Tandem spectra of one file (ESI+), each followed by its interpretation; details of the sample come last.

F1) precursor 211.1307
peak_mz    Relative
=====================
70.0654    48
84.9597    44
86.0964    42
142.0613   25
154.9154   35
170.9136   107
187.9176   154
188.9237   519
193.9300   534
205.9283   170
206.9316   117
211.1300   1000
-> No confident formula. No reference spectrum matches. RT 2.5 min.

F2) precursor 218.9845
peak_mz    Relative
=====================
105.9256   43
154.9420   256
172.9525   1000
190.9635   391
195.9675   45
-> Likely inorganic or metal-containing ion. (p = 0.80). RT 2.6 min.

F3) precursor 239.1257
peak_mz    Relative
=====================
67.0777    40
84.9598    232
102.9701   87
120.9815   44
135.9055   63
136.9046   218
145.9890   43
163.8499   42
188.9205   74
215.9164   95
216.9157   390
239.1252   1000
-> Ion formula probably C11H20NaO4+. Another ion of the same compound would help confirm this. RT 2.6 min.

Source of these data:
Mass spectrometer: Q Exactive
Method: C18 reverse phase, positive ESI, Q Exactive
Run type: standard
Project: ONR Primary Bile acids
